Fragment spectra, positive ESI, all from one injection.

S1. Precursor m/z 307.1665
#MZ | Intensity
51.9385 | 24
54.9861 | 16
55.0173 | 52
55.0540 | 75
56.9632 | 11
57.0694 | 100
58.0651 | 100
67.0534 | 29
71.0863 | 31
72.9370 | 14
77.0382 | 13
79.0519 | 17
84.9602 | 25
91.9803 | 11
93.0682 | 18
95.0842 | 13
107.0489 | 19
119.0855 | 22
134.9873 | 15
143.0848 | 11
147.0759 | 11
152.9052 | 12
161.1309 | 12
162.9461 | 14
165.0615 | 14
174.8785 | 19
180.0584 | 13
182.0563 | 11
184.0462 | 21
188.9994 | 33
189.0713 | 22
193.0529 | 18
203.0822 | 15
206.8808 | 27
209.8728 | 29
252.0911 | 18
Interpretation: By mass alone: 147.0759 C5H11N2O3+, 143.0848 C11H11+, 119.0855 C9H11+, 107.0489 C7H7O+, 77.0382 C6H5+, 58.0651 C3H8N+, 57.0694 C4H9+, 55.0540 C4H7+, 55.0173 C3H3O+. It comes off at 10.5 min.

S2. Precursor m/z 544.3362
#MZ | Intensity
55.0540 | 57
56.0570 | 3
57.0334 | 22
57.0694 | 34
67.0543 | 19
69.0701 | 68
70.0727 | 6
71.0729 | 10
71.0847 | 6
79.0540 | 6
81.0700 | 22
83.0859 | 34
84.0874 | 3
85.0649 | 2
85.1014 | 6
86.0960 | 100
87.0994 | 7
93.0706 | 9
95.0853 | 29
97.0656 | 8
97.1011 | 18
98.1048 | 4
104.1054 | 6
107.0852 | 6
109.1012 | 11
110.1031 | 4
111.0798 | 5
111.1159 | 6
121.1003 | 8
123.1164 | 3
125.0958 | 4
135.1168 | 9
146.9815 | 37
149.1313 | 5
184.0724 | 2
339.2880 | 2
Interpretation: Likely the lipid LPC 18:1 (C26H52NO7P, [M+Na]+). Another ion of the same compound would help confirm this. It comes off at 11.0 min.
Peak assignments: 55.0540 = C4H7+ | 57.0334 = C3H5O+ | 57.0694 = C4H9+ | 67.0543 = C5H7+ | 69.0701 = C5H9+ | 71.0847 = C5H11+ | 79.0540 = C6H7+ | 81.0700 = C6H9+ | 83.0859 = C6H11+ | 85.1014 = C6H13+ | 86.0960 = C5H12N+ | 93.0706 = C7H9+ | 95.0853 = C7H11+ | 97.1011 = C7H13+ | 107.0852 = C8H11+ | 109.1012 = C8H13+ | 111.0798 = C7H11O+ | 111.1159 = C8H15+ | 121.1003 = C9H13+ | 135.1168 = C10H15+ | 146.9815 = C2H5NaO4P+ | 149.1313 = C11H17+

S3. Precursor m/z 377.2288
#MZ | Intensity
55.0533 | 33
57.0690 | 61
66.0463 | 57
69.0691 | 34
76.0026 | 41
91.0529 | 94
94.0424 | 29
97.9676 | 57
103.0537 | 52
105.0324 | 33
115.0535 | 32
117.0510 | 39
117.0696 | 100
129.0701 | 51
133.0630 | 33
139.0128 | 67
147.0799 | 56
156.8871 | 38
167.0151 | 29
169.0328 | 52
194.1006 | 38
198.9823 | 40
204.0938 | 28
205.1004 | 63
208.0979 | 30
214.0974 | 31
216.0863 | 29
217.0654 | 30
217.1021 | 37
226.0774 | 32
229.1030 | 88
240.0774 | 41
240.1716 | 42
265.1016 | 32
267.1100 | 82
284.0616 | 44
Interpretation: Ion formula probably C20H34NaO5+. Another ion of the same compound would help confirm this. It comes off at 11.6 min.

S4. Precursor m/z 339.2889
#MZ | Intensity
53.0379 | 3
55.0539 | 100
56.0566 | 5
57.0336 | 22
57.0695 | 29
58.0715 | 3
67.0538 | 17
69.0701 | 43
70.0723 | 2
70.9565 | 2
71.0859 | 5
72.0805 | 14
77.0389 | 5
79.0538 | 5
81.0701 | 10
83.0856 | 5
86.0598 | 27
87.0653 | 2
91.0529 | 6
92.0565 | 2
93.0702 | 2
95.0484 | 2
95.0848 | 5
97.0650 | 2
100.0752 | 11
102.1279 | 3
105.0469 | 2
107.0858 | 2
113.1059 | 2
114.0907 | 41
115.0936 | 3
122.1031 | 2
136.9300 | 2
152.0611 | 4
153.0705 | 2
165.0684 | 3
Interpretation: C21H39O3+; most likely C21H38O3 as [M+H]+. No structure assigned. It comes off at 11.9 min.
Peak assignments: 55.0539 = C4H7+ | 57.0336 = C3H5O+ | 57.0695 = C4H9+ | 67.0538 = C5H7+ | 69.0701 = C5H9+ | 71.0859 = C5H11+ | 77.0389 = C6H5+ | 79.0538 = C6H7+ | 81.0701 = C6H9+ | 83.0856 = C6H11+ | 95.0848 = C7H11+
Possible structures for C21H38O3 [M+H]+ (probability): Glycidyl oleate, CCCCCCCCC=CCCCCCCCC(=O)OCC1CO1 (0.29) | other (0.71)

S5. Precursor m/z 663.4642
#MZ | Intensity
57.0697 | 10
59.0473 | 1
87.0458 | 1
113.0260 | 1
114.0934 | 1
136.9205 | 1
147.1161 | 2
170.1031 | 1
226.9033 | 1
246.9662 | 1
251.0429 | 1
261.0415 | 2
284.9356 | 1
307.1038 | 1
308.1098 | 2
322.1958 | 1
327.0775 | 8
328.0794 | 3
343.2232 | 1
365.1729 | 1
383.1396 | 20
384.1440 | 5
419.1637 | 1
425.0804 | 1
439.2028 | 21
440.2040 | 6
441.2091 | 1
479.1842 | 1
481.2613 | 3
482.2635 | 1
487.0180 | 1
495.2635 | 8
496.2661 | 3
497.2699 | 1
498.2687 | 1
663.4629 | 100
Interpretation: By mass alone: 170.1031 C6H12N5O+, 147.1161 C11H15+, 57.0697 C4H9+. It comes off at 13.7 min.

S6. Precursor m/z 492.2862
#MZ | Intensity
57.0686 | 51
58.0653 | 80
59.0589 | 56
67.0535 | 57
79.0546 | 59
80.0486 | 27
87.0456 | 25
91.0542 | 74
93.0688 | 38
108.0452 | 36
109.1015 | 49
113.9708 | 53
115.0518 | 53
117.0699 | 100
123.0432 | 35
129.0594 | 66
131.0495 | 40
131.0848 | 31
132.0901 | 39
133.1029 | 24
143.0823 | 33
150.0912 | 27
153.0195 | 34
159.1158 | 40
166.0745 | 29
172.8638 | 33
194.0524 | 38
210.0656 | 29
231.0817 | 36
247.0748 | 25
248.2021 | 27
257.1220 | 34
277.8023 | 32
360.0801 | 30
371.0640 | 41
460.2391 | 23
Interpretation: By mass alone: 150.0912 C9H12NO+, 131.0848 C10H11+, 117.0699 C9H9+, 91.0542 C7H7+, 58.0653 C3H8N+. Possible markers: 91.0542 (benzyl or tropylium). It comes off at 16.3 min.

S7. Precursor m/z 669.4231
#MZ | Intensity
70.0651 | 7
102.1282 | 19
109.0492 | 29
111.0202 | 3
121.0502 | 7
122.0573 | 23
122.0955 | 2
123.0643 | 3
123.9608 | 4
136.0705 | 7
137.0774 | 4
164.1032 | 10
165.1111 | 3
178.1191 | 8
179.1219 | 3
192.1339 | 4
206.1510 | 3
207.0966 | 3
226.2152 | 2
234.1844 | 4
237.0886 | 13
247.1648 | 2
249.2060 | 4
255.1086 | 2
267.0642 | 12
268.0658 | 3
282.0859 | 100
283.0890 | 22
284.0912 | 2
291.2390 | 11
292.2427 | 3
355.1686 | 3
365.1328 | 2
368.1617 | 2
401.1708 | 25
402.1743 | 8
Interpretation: By mass alone: 121.0502 C5H5N4+, 109.0492 C3H9O4+, 70.0651 C4H8N+. It comes off at 16.6 min.

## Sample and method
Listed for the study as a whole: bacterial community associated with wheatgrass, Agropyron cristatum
Mass spectrometer: Agilent iFunnel 6550 Q-ToF LC/MS System
Study design: Time-course study of the metabolic stability of control and wheatgrass-associated mixed microbial cultures.
Material: mixed microbial culture
Study: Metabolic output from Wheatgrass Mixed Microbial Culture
